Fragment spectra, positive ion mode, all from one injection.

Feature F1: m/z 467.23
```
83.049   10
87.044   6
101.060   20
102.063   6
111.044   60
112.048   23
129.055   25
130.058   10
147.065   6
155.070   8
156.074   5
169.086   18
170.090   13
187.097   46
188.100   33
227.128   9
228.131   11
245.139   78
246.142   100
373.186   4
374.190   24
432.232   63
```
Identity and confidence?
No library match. Formula: undetermined. Low-mass fragments fit 155.070 C8H11O3+, 129.055 C6H9O3+, 111.044 C6H7O2+, 101.060 C5H9O2+, 87.044 C4H7O2+, 83.049 C5H7O+. tR 433 s.

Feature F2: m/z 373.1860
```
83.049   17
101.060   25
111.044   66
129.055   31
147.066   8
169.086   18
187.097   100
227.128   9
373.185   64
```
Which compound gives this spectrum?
Possibly a dimer of the ion at 187.097. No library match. Formula: undetermined. Low-mass fragments fit 147.066 C6H11O4+, 129.055 C6H9O3+, 111.044 C6H7O2+, 101.060 C5H9O2+, 83.049 C5H7O+. tR 433 s.

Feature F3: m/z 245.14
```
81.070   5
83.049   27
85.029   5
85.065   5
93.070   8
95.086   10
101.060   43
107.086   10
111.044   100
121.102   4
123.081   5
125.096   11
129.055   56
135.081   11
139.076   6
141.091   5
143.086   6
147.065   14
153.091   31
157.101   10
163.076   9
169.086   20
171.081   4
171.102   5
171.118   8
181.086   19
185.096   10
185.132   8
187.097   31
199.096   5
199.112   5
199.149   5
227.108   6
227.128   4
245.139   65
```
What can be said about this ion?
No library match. Formula: undetermined. Low-mass fragments fit 171.118 C13H15+, 147.065 C6H11O4+, 129.055 C6H9O3+, 125.096 C8H13O+, 123.081 C8H11O+, 111.044 C6H7O2+, 107.086 C8H11+, 101.060 C5H9O2+, 95.086 C7H11+, 93.070 C7H9+, 83.049 C5H7O+. tR 434 s.

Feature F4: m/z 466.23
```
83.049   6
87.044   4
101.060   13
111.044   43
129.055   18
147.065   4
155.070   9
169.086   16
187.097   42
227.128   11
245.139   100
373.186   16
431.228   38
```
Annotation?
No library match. Formula: undetermined. Low-mass fragments fit 155.070 C8H11O3+, 129.055 C6H9O3+, 111.044 C6H7O2+, 101.060 C5H9O2+, 83.049 C5H7O+. tR 434 s.

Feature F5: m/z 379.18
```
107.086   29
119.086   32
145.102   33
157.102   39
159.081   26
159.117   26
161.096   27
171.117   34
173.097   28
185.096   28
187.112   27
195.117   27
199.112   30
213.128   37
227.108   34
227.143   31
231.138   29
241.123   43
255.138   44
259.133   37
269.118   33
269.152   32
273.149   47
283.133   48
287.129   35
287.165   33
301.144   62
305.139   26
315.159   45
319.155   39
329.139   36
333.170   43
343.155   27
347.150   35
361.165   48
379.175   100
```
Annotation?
Reads as calcium adduct ion (CaC16H34NO4Cl+). Estimated probability 0.55. tR 437 s.

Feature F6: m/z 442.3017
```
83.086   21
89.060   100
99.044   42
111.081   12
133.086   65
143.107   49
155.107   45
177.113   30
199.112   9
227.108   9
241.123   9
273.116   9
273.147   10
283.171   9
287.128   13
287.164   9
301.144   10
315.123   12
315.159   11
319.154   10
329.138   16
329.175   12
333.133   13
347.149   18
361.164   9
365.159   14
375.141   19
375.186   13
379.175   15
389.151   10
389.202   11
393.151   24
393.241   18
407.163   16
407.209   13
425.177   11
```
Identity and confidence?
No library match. Formula: undetermined. Low-mass fragments fit 155.107 C9H15O2+, 143.107 C8H15O2+, 133.086 C6H13O3+, 111.081 C7H11O+, 99.044 C5H7O2+, 89.060 C4H9O2+, 83.086 C6H11+. Commonly read as 133.086 (polyethylene glycol unit), 89.060 (polyethylene glycol unit), though other structures fit. tR 439 s.

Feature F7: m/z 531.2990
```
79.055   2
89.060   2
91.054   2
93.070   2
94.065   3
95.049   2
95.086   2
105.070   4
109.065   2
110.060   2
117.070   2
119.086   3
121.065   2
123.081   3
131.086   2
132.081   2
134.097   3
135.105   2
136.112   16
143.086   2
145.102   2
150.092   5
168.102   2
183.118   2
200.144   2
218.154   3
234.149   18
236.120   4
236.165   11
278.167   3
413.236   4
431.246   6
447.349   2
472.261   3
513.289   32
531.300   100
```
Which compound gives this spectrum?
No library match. Formula: undetermined. Low-mass fragments fit 168.102 C9H14NO2+, 150.092 C9H12NO+, 145.102 C11H13+, 143.086 C11H11+, 136.112 C9H14N+, 134.097 C9H12N+, 132.081 C9H10N+, 131.086 C10H11+, 123.081 C8H11O+, 121.065 C8H9O+, 119.086 C9H11+, 117.070 C9H9+, 110.060 C6H8NO+, 109.065 C7H9O+, 105.070 C8H9+, 95.086 C7H11+, 95.049 C6H7O+, 94.065 C6H8N+, 93.070 C7H9+, 91.054 C7H7+, 89.060 C4H9O2+, 79.055 C6H7+. tR 440 s.

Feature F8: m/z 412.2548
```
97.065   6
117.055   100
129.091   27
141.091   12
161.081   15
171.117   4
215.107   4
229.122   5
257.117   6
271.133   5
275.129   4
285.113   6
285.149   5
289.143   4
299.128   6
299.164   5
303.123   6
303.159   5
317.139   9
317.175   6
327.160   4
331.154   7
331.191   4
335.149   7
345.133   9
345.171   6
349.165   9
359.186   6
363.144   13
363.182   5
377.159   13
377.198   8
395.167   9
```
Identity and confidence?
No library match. Formula: undetermined. Low-mass fragments fit 161.081 C7H13O4+, 141.091 C8H13O2+, 129.091 C7H13O2+, 117.055 C5H9O3+, 97.065 C6H9O+. tR 440 s.

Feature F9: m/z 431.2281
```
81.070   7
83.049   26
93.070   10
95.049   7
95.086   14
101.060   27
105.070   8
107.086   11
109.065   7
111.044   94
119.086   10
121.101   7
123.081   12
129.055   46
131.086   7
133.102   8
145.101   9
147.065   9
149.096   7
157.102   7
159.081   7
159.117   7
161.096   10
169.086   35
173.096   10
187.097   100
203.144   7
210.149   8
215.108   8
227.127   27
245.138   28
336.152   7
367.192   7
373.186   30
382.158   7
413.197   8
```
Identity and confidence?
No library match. Formula: undetermined. Low-mass fragments fit 159.117 C12H15+, 157.102 C12H13+, 149.096 C10H13O+, 147.065 C6H11O4+, 145.101 C11H13+, 133.102 C10H13+, 131.086 C10H11+, 129.055 C6H9O3+, 123.081 C8H11O+, 121.101 C9H13+, 119.086 C9H11+, 111.044 C6H7O2+, 109.065 C7H9O+, 107.086 C8H11+, 105.070 C8H9+, 101.060 C5H9O2+, 95.086 C7H11+, 95.049 C6H7O+, 93.070 C7H9+, 83.049 C5H7O+, 81.070 C6H9+. tR 441 s.

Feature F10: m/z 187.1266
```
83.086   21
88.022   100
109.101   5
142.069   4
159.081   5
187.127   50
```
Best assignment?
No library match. Formula: undetermined. Low-mass fragments fit 109.101 C8H13+, 83.086 C6H11+. tR 441 s.

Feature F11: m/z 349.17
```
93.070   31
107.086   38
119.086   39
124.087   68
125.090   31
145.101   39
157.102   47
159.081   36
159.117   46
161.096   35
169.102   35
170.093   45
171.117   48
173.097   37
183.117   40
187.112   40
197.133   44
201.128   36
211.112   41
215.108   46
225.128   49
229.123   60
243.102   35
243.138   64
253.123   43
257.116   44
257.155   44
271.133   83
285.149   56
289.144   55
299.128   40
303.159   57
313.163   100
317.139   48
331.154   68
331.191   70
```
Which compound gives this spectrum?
Reads as calcium adduct ion (CaC18H29O4+). Estimated probability 0.51. tR 441 s.

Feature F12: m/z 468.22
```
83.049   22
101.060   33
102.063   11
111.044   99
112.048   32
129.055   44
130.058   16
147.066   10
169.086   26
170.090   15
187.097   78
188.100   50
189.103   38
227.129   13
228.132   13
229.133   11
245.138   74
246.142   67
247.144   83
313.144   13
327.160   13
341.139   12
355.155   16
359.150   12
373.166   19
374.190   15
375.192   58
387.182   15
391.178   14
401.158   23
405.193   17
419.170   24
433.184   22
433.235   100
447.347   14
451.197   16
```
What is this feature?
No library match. Formula: undetermined. Low-mass fragments fit 169.086 C9H13O3+, 147.066 C6H11O4+, 129.055 C6H9O3+, 111.044 C6H7O2+, 101.060 C5H9O2+, 83.049 C5H7O+. tR 442 s.

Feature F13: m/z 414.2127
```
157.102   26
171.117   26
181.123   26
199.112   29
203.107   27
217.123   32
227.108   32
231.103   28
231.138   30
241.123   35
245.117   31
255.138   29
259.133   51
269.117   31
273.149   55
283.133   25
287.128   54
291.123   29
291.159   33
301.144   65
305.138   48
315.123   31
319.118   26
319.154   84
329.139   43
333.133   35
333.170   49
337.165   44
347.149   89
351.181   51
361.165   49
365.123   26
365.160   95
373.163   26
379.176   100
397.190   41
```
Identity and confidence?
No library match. Formula: undetermined. Low-mass fragments fit 171.117 C13H15+, 157.102 C12H13+. tR 443 s.

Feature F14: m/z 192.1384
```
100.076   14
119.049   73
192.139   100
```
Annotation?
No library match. Formula: undetermined. Low-mass fragments fit 100.076 C5H10NO+. tR 444 s.

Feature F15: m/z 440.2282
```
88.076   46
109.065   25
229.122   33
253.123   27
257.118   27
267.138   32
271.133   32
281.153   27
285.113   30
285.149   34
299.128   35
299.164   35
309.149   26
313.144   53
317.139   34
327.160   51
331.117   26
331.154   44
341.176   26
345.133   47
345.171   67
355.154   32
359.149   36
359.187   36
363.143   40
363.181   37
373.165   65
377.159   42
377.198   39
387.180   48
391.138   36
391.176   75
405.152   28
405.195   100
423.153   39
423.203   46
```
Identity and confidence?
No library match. Formula: undetermined. Low-mass fragments fit 109.065 C7H9O+, 88.076 C4H10NO+. tR 444 s.

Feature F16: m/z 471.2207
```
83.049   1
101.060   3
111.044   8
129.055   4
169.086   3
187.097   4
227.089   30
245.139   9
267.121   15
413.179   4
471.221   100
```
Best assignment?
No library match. Formula: undetermined. Low-mass fragments fit 129.055 C6H9O3+, 111.044 C6H7O2+, 101.060 C5H9O2+. tR 444 s.

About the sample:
Source given for the study: environmental samples
MS platform: Q Exactive
Sample: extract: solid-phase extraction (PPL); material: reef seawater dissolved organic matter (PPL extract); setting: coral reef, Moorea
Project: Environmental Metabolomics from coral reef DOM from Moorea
